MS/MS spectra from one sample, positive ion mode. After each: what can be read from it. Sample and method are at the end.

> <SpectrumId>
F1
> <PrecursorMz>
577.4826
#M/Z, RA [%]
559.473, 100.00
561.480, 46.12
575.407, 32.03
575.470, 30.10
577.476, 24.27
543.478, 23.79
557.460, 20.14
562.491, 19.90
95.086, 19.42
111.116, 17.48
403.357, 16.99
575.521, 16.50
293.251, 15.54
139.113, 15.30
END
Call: Best ion formula, uncertain: C36H65O5+. Observed at 6.0 min.

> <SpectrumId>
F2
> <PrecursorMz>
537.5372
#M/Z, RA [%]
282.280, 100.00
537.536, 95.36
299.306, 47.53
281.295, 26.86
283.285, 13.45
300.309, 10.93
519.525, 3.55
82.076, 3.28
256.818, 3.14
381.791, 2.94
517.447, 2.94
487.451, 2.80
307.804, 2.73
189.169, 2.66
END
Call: Tentatively N-[2-(hexadecanoylamino)ethyl]hexadecanamide, CCCCCCCCCCCCCCCC(=O)NCCNC(=O)CCCCCCCCCCCCCCC or a related isomer (C34H68N2O2, [M+H]+). A better scan would help confirm this. (p = 0.61). Observed at 6.0 min.
Peak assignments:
  281.295 = C18H37N2+
  282.280 = C18H36NO+
  299.306 = C18H39N2O+
  537.536 = C34H69N2O2+ precursor
Candidates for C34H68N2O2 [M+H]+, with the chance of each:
  N-[2-(hexadecanoylamino)ethyl]hexadecanamide, CCCCCCCCCCCCCCCC(=O)NCCNC(=O)CCCCCCCCCCCCCCC, p=0.61
  something else, p=0.39

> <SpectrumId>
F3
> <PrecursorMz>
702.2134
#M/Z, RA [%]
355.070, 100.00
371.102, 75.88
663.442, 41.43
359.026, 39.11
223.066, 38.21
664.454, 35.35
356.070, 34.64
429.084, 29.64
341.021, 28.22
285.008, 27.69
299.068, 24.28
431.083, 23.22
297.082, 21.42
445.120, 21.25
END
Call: Likely siloxane background ion. A better scan would help confirm this. (p = 0.93). Observed at 6.0 min.

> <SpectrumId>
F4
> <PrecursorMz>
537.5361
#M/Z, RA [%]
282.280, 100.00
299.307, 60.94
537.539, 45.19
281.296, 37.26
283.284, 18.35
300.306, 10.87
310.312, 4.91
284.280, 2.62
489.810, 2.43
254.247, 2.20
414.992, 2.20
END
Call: Ion formula C34H69N2O2+; adduct and structure open. Observed at 6.1 min.

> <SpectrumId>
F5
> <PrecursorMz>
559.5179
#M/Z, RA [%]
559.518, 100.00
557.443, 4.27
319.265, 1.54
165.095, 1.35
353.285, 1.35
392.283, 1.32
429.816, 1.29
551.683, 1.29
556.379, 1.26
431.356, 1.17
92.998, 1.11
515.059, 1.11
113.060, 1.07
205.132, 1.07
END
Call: Ion formula C34H68N2NaO2+; adduct and structure open. Another ion of the same compound would help confirm this. Observed at 6.1 min.

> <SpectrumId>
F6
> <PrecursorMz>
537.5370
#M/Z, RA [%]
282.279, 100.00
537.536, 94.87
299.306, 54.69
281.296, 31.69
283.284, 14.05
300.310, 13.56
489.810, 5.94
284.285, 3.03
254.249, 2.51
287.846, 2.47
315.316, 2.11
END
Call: Tentatively N-[2-(hexadecanoylamino)ethyl]hexadecanamide, CCCCCCCCCCCCCCCC(=O)NCCNC(=O)CCCCCCCCCCCCCCC or a related isomer (C34H68N2O2, [M+H]+). A better scan would help confirm this. (p = 0.62). Observed at 6.1 min.
Peak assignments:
  281.296 = C18H37N2+
  282.279 = C18H36NO+
  299.306 = C18H39N2O+
  537.536 = C34H69N2O2+ precursor
Candidates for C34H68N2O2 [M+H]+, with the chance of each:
  N-[2-(hexadecanoylamino)ethyl]hexadecanamide, CCCCCCCCCCCCCCCC(=O)NCCNC(=O)CCCCCCCCCCCCCCC, p=0.62
  something else, p=0.38

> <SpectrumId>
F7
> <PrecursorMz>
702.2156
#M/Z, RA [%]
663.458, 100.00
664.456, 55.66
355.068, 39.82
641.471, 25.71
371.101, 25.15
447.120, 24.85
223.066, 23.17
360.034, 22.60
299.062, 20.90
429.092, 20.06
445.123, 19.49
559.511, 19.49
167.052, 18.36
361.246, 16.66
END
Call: Likely siloxane background ion. A better scan would help confirm this. (p = 0.93). Observed at 6.1 min.

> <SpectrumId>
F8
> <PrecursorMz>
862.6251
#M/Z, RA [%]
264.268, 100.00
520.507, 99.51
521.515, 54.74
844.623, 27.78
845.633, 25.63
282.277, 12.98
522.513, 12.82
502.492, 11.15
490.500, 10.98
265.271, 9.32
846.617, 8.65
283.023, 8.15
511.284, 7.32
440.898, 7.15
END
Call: Likely the lipid Hex2Cer 34:1;O2 (C46H87NO13, [M+H]+). A better scan would help confirm this. (p = 0.76). Observed at 6.1 min.
Peak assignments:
  264.268 = C18H34N+
  490.500 = C33H64NO+
  520.507 = C34H66NO2+

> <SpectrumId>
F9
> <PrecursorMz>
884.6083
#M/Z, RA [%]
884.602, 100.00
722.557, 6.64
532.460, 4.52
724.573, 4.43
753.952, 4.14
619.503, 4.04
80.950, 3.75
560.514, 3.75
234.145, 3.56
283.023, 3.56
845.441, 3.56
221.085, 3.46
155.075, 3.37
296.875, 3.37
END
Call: Ion formula C46H87NNaO13+; adduct and structure open. Another ion of the same compound would help confirm this. Observed at 6.1 min.

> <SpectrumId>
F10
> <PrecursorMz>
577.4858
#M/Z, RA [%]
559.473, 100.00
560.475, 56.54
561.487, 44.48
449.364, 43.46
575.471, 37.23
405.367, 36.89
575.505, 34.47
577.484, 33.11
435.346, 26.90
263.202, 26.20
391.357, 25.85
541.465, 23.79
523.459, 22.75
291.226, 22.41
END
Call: Precursor loses 2 H2O to 541.465. No formula scored well. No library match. Observed at 6.1 min.

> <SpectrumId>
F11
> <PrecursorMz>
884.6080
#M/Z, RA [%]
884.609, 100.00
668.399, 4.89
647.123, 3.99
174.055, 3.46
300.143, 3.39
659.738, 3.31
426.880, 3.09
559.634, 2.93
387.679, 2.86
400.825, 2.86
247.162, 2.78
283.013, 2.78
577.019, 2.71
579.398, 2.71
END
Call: Ion formula C46H87NNaO13+; adduct and structure open. Another ion of the same compound would help confirm this. Observed at 6.1 min.

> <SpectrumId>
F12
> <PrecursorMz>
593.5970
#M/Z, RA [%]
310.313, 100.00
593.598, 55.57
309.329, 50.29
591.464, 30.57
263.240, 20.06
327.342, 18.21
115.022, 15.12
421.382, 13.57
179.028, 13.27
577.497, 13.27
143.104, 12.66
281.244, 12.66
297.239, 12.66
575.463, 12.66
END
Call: Likely formula C38H76N2O2 ([M+H]+, ion C38H77N2O2+). Observed at 6.1 min.

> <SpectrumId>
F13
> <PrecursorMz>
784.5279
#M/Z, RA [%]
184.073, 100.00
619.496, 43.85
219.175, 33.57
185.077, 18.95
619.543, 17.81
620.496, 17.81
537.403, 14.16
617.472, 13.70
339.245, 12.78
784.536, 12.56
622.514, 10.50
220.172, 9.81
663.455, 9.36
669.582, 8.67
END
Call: Tentatively the lipid PC 38:8 (C46H76NO8P, [M+H-H2O]+). (p = 0.59). Observed at 6.2 min.
Peak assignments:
  184.073 = C5H15NO4P+
  219.175 = C15H23O+
  617.472 = C45H61O+
  619.496 = C41H65NO3+•
  619.543 = C43H71O2+
  663.455 = C42H64O4P+
  784.536 = C46H75NO7P+ precursor

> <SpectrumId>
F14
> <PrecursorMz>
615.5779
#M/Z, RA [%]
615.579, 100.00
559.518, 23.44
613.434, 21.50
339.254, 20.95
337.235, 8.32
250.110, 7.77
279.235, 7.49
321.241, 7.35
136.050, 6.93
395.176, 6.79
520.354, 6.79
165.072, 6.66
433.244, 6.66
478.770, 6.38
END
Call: Best ion formula, uncertain: C38H76N2NaO2+. Another ion of the same compound would help confirm this. Observed at 6.2 min.

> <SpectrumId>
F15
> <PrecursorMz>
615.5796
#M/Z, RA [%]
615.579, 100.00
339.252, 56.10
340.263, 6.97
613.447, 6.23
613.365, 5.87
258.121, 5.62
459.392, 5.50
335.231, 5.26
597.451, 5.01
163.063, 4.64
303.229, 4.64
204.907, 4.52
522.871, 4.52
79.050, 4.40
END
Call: Best ion formula, uncertain: C38H76N2NaO2+. Another ion of the same compound would help confirm this. Observed at 6.2 min.

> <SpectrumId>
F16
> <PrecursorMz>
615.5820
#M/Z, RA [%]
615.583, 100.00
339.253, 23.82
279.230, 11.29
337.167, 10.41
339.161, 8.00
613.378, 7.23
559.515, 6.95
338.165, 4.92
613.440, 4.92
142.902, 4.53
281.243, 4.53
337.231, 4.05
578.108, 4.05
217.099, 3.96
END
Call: Best ion formula, uncertain: C38H76N2NaO2+. Another ion of the same compound would help confirm this. Observed at 6.2 min.

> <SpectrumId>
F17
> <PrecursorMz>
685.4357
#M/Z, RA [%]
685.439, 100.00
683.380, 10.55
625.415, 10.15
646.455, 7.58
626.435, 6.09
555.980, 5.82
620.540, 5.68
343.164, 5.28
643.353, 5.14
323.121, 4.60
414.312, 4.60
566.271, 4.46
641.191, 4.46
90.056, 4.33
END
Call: Ion formula C42H63NaO4P+; adduct and structure open. Another ion of the same compound would help confirm this. Observed at 6.3 min.

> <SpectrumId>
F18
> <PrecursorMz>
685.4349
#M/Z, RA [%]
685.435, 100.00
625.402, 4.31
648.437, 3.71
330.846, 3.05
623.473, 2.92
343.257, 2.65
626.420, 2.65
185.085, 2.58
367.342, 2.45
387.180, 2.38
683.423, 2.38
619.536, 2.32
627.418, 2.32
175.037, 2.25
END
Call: Ion formula C42H63NaO4P+; adduct and structure open. Another ion of the same compound would help confirm this. Observed at 6.3 min.

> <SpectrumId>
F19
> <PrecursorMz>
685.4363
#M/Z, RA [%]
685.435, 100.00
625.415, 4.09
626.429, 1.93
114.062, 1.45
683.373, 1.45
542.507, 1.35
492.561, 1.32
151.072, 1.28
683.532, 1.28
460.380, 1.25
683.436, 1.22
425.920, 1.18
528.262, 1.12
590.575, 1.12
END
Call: Ion formula C42H63NaO4P+; adduct and structure open. Another ion of the same compound would help confirm this. Observed at 6.3 min.

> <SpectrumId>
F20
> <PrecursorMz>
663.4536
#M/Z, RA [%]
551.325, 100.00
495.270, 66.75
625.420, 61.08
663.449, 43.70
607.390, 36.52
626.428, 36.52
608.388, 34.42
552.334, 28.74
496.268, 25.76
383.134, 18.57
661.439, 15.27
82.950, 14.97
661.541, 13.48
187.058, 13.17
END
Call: Ion formula C42H64O4P+; adduct and structure open. Observed at 6.3 min.

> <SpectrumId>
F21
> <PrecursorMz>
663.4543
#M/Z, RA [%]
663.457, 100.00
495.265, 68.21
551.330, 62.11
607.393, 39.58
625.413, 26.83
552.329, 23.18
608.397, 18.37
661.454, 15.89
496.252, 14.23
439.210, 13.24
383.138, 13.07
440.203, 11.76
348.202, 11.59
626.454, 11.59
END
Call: Tentatively Tris(2,4-di-tert-butylphenyl)phosphate, CC(C)(C)c1ccc(OP(=O)(Oc2ccc(C(C)(C)C)cc2C(C)(C)C)Oc2ccc(C(C)(C)C)cc2C(C)(C)C)c(C(C)(C)C)c1 or a related isomer (C42H63O4P, [M+H]+). Observed at 6.3 min.

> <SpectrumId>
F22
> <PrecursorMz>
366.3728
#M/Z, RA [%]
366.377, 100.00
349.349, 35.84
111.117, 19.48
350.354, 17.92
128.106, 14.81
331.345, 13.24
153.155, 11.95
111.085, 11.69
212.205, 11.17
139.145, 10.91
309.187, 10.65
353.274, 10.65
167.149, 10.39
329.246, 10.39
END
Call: By mass alone: 111.117 C8H15+. No formula scored well. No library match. Observed at 6.3 min.

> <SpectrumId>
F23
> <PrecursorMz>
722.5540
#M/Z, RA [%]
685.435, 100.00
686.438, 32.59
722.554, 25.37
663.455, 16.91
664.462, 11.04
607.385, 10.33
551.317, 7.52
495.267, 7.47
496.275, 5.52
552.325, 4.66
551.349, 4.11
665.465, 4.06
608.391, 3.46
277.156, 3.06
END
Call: Ion formula C40H77NNaO8+; adduct and structure open. Another ion of the same compound would help confirm this. Much of the strong signal is not assigned to this ion. Observed at 6.4 min.

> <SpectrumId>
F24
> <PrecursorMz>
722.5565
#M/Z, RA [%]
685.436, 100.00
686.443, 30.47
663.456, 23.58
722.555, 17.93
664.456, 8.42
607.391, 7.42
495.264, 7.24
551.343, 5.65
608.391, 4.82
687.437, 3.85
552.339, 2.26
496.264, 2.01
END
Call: Best ion formula, uncertain: C40H77NNaO8+. Another ion of the same compound would help confirm this. Much of the strong signal is not assigned to this ion. Observed at 6.4 min.

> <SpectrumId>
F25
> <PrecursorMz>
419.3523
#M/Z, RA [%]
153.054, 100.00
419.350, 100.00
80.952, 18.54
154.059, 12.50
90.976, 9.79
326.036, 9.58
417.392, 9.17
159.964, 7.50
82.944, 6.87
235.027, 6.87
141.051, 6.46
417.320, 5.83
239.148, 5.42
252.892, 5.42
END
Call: Best ion formula, uncertain: C27H47O3+. (p = 0.59). Observed at 6.4 min.
Peak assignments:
  153.054 = C8H9O3+
  419.350 = C27H47O3+ precursor

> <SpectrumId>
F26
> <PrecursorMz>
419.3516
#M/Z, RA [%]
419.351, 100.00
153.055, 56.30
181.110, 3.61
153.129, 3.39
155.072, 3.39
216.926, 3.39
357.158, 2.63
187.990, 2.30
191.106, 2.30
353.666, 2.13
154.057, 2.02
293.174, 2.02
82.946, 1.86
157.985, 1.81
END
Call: Best ion formula, uncertain: C27H47O3+. Class: Prenol lipids. (p = 0.79). Observed at 6.4 min.
Peak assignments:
  153.055 = C8H9O3+
  191.106 = C12H15O2+
  419.351 = C27H47O3+ precursor

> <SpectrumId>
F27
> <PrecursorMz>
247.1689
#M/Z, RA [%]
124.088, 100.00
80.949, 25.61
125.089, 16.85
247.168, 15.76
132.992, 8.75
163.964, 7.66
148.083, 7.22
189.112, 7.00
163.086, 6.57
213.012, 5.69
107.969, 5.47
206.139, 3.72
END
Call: Best ion formula, uncertain: C16H23O2+. A better scan would help confirm this. (p = 0.80). Observed at 6.4 min.

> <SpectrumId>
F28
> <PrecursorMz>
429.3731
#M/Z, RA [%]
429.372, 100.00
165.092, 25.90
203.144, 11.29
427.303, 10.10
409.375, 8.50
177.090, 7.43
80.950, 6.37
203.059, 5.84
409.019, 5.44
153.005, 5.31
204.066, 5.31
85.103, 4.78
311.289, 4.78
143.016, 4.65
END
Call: Best ion formula, uncertain: C29H49O2+. Observed at 6.5 min.

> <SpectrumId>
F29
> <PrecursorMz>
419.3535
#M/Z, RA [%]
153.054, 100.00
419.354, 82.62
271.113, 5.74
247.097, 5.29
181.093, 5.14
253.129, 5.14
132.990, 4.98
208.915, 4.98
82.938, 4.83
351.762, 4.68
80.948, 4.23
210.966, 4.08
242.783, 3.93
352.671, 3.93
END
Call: Best ion formula, uncertain: C27H47O3+. A better scan would help confirm this. (p = 0.77). Observed at 6.5 min.
Peak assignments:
  153.054 = C8H9O3+
  419.354 = C27H47O3+ precursor

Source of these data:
Organism or sample type: Homo sapiens
Acquired on: maXis
Preparation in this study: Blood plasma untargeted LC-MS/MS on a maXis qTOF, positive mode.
Material: blood plasma
Treatment: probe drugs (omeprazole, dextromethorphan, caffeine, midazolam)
Clinical group: after antibiotics
Method: LC-MS/MS positive mode maXis
Time: 360 min after dosing
Study: INN - Drug Metabolism Blood
MassIVE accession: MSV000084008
